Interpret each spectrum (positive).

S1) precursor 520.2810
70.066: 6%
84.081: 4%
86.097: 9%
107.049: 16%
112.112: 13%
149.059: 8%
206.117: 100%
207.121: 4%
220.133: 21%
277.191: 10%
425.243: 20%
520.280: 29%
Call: C22H42N5O7S+; most likely C22H41N5O7S as [M+H]+. No structure assigned. A better scan would help confirm this. Estimated probability 0.77. It comes off at 3.0 min.
Annotated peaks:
70.066 C4H8N+
84.081 C5H10N+
86.097 C5H12N+
107.049 C7H7O+
112.112 C7H14N+
149.059 C9H9O2+
206.117 C12H16NO2+
220.133 C13H18NO2+
277.191 C16H25N2O2+
425.243 C17H37N4O6S+
520.280 C22H42N5O7S+ (precursor)

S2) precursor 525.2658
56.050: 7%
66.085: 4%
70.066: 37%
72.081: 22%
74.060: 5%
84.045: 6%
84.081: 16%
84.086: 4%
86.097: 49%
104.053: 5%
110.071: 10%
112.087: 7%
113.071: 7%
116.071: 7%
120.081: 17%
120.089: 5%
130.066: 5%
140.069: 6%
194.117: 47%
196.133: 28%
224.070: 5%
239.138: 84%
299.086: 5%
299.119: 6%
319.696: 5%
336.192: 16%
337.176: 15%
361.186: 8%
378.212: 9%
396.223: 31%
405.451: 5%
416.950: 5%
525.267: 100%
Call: Small ions: 120.081 C8H10N+, 116.071 C5H10NO2+, 113.071 C5H9N2O+, 112.087 C5H10N3+, 110.071 C5H8N3+, 86.097 C5H12N+, 84.081 C5H10N+, 84.045 C4H6NO+, 74.060 C3H8NO+, 72.081 C4H10N+, 70.066 C4H8N+. Possible markers: 120.081 (phenylalanine immonium), 86.097 (leucine or isoleucine immonium), 84.081 (lysine or pipecolate immonium). No confident formula. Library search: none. It comes off at 3.1 min.

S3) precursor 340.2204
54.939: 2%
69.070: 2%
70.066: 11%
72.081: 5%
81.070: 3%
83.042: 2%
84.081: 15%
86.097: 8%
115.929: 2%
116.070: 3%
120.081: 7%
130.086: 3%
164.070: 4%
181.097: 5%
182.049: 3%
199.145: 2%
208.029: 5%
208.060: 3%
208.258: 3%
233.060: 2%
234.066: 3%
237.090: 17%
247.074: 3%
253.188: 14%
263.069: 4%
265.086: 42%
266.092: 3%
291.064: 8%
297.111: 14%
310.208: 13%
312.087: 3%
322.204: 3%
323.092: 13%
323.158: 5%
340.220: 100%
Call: The ion is C15H31N3NaO4+. This ion alone may not settle the call. It comes off at 3.1 min.

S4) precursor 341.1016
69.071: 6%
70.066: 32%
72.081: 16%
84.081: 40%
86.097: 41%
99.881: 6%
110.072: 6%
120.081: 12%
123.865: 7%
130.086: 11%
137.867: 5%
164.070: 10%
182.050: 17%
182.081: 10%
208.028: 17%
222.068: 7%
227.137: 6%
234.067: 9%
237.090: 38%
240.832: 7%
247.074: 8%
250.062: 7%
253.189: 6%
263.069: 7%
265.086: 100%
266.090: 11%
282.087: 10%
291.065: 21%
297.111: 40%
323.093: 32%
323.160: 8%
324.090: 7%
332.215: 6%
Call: Precursor loses H2O to 323.093. Small ions: 130.086 C6H12NO2+, 120.081 C8H10N+, 86.097 C5H12N+, 84.081 C5H10N+, 72.081 C4H10N+, 70.066 C4H8N+, 69.071 C5H9+. Possible markers: 86.097 (leucine or isoleucine immonium), 84.081 (lysine or pipecolate immonium), 70.066 (proline immonium). No confident formula. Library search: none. It comes off at 3.1 min.

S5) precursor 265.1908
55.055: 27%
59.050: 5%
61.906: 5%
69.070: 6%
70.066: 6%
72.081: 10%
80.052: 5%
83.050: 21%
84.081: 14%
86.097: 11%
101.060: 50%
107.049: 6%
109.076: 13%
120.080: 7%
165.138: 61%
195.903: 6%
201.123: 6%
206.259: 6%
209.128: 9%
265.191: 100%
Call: Tentative composition C15H25N2O2+. Estimated probability 0.63. It comes off at 3.1 min.
Annotated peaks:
55.055 C4H7+
59.050 C3H7O+
69.070 C5H9+
70.066 C4H8N+
72.081 C4H10N+
83.050 C5H7O+
84.081 C5H10N+
86.097 C5H12N+
101.060 C5H9O2+
107.049 C7H7O+
109.076 C6H9N2+
120.080 C8H10N+
165.138 C10H17N2+
209.128 C11H17N2O2+
265.191 C15H25N2O2+ (precursor)

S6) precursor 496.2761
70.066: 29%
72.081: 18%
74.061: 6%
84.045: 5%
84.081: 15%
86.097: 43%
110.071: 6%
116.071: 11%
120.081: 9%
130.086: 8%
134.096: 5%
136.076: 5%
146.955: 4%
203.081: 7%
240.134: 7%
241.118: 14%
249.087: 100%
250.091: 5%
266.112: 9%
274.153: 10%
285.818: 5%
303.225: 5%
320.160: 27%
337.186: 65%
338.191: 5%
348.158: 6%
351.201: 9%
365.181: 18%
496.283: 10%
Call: Small ions: 136.076 C8H10NO+, 130.086 C6H12NO2+, 120.081 C8H10N+, 116.071 C5H10NO2+, 110.071 C5H8N3+, 86.097 C5H12N+, 84.081 C5H10N+, 84.045 C4H6NO+, 74.061 C3H8NO+, 72.081 C4H10N+, 70.066 C4H8N+. Possible markers: 86.097 (leucine or isoleucine immonium), 70.066 (proline immonium). Tentative formulas, best first: C23H38N5O7+, score 0.11. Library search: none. It comes off at 3.1 min.

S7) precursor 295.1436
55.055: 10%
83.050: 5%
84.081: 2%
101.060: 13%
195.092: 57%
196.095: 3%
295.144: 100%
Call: [M+H]+ of C18H18N2O2; best candidate, uncertain: 5-(2-phenylbenzimidazol-1-yl)pentanoic acid, O=C(O)CCCCn1c(-c2ccccc2)nc2ccccc21. Estimated probability 0.62. It comes off at 3.0 min.
Possible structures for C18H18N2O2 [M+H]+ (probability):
5-(2-phenylbenzimidazol-1-yl)pentanoic acid, O=C(O)CCCCn1c(-c2ccccc2)nc2ccccc21 (0.62)
5-(acridin-9-ylamino)pentanoic acid, O=C(O)CCCCNc1c2ccccc2nc2ccccc12 (0.03)
other (0.35)
Annotated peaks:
55.055 C4H7+
83.050 C5H7O+
84.081 C5H10N+
101.060 C5H9O2+
195.092 C13H11N2+
295.144 C18H19N2O2+ (precursor)

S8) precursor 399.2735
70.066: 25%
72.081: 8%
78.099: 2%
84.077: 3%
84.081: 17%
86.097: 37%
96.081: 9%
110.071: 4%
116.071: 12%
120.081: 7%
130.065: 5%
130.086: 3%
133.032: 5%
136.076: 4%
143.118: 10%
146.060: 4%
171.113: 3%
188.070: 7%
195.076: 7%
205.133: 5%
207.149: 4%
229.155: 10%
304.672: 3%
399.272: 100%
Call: Small ions: 143.118 C7H15N2O+, 136.076 C8H10NO+, 130.086 C6H12NO2+, 130.065 C9H8N+, 120.081 C8H10N+, 116.071 C5H10NO2+, 110.071 C5H8N3+, 96.081 C6H10N+, 86.097 C5H12N+, 84.081 C5H10N+, 72.081 C4H10N+, 70.066 C4H8N+. Possible markers: 120.081 (phenylalanine immonium), 86.097 (leucine or isoleucine immonium), 84.081 (lysine or pipecolate immonium). No confident formula. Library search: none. It comes off at 3.0 min.

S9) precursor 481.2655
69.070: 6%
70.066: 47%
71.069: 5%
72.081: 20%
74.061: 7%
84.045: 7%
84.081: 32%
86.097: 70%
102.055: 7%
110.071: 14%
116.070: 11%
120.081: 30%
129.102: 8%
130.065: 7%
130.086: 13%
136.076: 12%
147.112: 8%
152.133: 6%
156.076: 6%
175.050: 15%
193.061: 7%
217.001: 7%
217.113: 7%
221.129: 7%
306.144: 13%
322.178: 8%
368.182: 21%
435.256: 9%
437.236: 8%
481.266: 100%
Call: Small ions: 136.076 C8H10NO+, 130.086 C6H12NO2+, 130.065 C9H8N+, 120.081 C8H10N+, 116.070 C5H10NO2+, 110.071 C5H8N3+, 102.055 C4H8NO2+, 86.097 C5H12N+, 84.081 C5H10N+, 84.045 C4H6NO+, 72.081 C4H10N+, 69.070 C5H9+. Possible markers: 136.076 (tyrosine immonium), 120.081 (phenylalanine immonium), 110.071 (histidine immonium). No confident formula. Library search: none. It comes off at 3.1 min.

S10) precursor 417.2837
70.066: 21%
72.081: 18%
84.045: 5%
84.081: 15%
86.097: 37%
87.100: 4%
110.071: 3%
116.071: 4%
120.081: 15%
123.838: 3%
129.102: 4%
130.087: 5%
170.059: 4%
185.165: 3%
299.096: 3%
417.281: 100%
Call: Small ions: 130.087 C6H12NO2+, 129.102 C6H13N2O+, 120.081 C8H10N+, 116.071 C5H10NO2+, 110.071 C5H8N3+, 86.097 C5H12N+, 84.081 C5H10N+, 84.045 C4H6NO+, 72.081 C4H10N+, 70.066 C4H8N+. Possible markers: 120.081 (phenylalanine immonium), 86.097 (leucine or isoleucine immonium), 84.081 (lysine or pipecolate immonium). No confident formula. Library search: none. It comes off at 3.1 min.

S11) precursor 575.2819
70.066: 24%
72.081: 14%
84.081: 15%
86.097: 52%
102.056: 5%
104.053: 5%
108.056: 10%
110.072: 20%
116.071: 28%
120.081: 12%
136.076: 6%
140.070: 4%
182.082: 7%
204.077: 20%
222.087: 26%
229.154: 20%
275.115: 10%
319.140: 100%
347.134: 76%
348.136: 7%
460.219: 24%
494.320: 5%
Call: Small ions: 136.076 C8H10NO+, 120.081 C8H10N+, 116.071 C5H10NO2+, 110.072 C5H8N3+, 86.097 C5H12N+, 84.081 C5H10N+, 72.081 C4H10N+, 70.066 C4H8N+. Possible markers: 110.072 (histidine immonium), 86.097 (leucine or isoleucine immonium), 84.081 (lysine or pipecolate immonium). Tentative formulas, best first: C27H39N6O8+, score 0.09. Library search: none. It comes off at 3.0 min.

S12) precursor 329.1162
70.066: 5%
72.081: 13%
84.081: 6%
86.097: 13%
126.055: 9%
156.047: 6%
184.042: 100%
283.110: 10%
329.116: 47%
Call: Tentative composition C14H21N2O5S+. Estimated probability 0.62. It comes off at 3.0 min.
Annotated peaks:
70.066 C4H8N+
72.081 C4H10N+
84.081 C5H10N+
86.097 C5H12N+
126.055 C6H8NO2+
156.047 C7H10NOS+
184.042 C8H10NO2S+
283.110 C13H19N2O3S+
329.116 C14H21N2O5S+ (precursor)

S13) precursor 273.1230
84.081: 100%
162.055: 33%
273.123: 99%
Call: Tentative composition C15H17N2O3+. Estimated probability 0.64. It comes off at 3.0 min.
Annotated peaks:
84.081 C5H10N+
162.055 C9H8NO2+
273.123 C15H17N2O3+ (precursor)

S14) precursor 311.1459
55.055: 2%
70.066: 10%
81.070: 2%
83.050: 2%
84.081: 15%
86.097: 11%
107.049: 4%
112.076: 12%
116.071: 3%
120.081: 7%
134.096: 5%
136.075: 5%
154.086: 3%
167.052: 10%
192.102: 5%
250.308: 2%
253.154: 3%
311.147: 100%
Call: Tentative composition C12H19N6O4+. This ion alone may not settle the call. Estimated probability 0.54. It comes off at 3.0 min.
Annotated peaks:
55.055 C4H7+
70.066 C4H8N+
81.070 C6H9+
83.050 C5H7O+
84.081 C5H10N+
86.097 C5H12N+
107.049 C7H7O+
112.076 C6H10NO+
116.071 C5H10NO2+
120.081 C8H10N+
134.096 C9H12N+
136.075 C8H10NO+
154.086 C8H12NO2+
253.154 C11H19N5O2+•
311.147 C12H19N6O4+ (precursor)

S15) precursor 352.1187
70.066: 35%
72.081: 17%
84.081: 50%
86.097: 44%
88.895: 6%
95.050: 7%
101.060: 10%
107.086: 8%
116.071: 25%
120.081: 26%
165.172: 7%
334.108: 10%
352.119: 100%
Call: Precursor loses H2O to 334.108. Tentative formulas, best first: C20H18NO5+, score 0.69. Assuming C20H18NO5+: peaks explained: 334.108 C20H16NO4+, 120.081 C8H10N+, 116.071 C5H10NO2+, 107.086 C8H11+, 101.060 C5H9O2+, 95.050 C6H7O+, 84.081 C5H10N+, 72.081 C4H10N+, 70.066 C4H8N+. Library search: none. It comes off at 3.1 min.

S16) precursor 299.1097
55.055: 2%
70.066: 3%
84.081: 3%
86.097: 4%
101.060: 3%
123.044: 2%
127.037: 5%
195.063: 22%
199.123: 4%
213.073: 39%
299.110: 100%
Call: [M+Na]+ of C12H20O7; best candidate, uncertain: 3R-[3R-(3R-Hydroxybutyryloxy)-butyryloxy)buteric acid, CC(O)CC(=O)OC(C)CC(=O)OC(C)CC(=O)O. Estimated probability 0.69. It comes off at 3.1 min.
Possible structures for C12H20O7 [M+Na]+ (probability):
3R-[3R-(3R-Hydroxybutyryloxy)-butyryloxy)buteric acid, CC(O)CC(=O)OC(C)CC(=O)OC(C)CC(=O)O (0.69)
other (0.31)
Annotated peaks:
55.055 C4H7+
101.060 C5H9O2+
123.044 C7H7O2+
127.037 C4H8NaO3+
195.063 C8H12NaO4+
213.073 C8H14NaO5+
299.110 C12H20NaO7+ (precursor)

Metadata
Organism or sample type: Rattus norvegicus
MS platform: Q Exactive
Strain: Sprague Dawley
Time: time point 1
Treatment: control diet
Latitude and longitude as deposited: 42.06 N, 87.67 W
Method: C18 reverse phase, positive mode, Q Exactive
Extract: methanol-water methanol-water (1:1)
Material: feces
Dataset: ONR Primary - Stool and Plasma
Repository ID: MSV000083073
